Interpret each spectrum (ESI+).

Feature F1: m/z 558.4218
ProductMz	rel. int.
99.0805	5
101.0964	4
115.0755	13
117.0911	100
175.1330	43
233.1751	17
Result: [M+NH4]+ of C27H56O10; best candidate, uncertain: PPG (9), CC(O)COC(C)COC(C)COC(C)COC(C)COC(C)COC(C)COC(C)COC(C)CO. Likely class: Organooxygen compounds. Retention time: 8.5 min.
Possible structures for C27H56O10 [M+NH4]+ (probability): PPG (9), CC(O)COC(C)COC(C)COC(C)COC(C)COC(C)COC(C)COC(C)COC(C)CO: 67%; something else: 33%
Peak formulas, by exact mass: 233.1751 = C12H25O4+; 175.1330 = C9H19O3+; 117.0911 = C6H13O2+; 115.0755 = C6H11O2+; 101.0964 = C6H13O+; 99.0805 = C6H11O+

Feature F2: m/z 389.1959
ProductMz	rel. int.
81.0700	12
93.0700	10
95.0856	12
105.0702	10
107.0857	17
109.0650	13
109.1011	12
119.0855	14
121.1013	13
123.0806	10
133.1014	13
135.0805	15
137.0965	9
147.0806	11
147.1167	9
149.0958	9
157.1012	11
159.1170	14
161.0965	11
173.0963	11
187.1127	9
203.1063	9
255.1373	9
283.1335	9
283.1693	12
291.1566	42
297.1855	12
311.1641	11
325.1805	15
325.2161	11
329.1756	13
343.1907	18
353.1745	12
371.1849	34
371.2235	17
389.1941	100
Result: Best ion formula, uncertain: C20H30NaO6+. Retention time: 8.5 min.
Peak formulas, by exact mass: 389.1941 = C20H30NaO6+ precursor; 329.1756 = C20H25O4+ loss of H5NaO2; 311.1641 = C20H23O3+ loss of H7NaO3; 297.1855 = C20H25O2+ loss of H5NaO4; 291.1566 = C15H24NaO4+ loss of C5H6O2; 283.1693 = C19H23O2+; 283.1335 = C18H19O3+; 255.1373 = C17H19O2+; 203.1063 = C13H15O2+; 187.1127 = C13H15O+; 173.0963 = C12H13O+; 161.0965 = C11H13O+; 159.1170 = C12H15+; 157.1012 = C12H13+; 149.0958 = C10H13O+; 147.1167 = C11H15+; 147.0806 = C10H11O+; 137.0965 = C9H13O+; 119.0855 = C9H11+; 109.1011 = C8H13+; 109.0650 = C7H9O+; 107.0857 = C8H11+; 105.0702 = C8H9+; 95.0856 = C7H11+; 93.0700 = C7H9+; 81.0700 = C6H9+

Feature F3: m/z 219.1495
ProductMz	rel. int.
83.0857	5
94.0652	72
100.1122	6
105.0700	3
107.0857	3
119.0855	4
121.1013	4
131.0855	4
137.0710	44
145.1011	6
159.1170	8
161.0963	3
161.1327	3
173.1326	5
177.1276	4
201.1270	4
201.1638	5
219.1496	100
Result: Likely 1-cyclohexyl-3-phenylurea, O=C(Nc1ccccc1)NC1CCCCC1 (C13H18N2O, [M+H]+). Retention time: 8.4 min.
Possible structures for C13H18N2O [M+H]+ (probability): 1-cyclohexyl-3-phenylurea, O=C(Nc1ccccc1)NC1CCCCC1: 77%; something else: 23%
Peak formulas, by exact mass: 219.1496 = C13H19N2O+ precursor; 177.1276 = C12H17O+ loss of CH2N2; 161.1327 = C12H17+ loss of CH2N2O; 161.0963 = C11H13O+ loss of C2H6N2; 159.1170 = C12H15+ loss of CH4N2O; 145.1011 = C11H13+ loss of C2H6N2O; 137.0710 = C7H9N2O+ loss of C6H10; 131.0855 = C10H11+ loss of C3H8N2O; 119.0855 = C9H11+; 107.0857 = C8H11+; 105.0700 = C8H9+; 100.1122 = C6H14N+; 94.0652 = C6H8N+; 83.0857 = C6H11+

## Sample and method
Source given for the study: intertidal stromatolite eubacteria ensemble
MS platform: Q Exactive
Study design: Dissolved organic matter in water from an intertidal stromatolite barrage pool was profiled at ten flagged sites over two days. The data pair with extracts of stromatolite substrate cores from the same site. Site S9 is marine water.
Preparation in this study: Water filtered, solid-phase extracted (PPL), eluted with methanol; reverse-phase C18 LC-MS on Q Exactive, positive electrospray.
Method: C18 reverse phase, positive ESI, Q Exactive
Site: S4
Setting: stromatolite barrage pool
Material: pool water (dissolved organic matter)
Data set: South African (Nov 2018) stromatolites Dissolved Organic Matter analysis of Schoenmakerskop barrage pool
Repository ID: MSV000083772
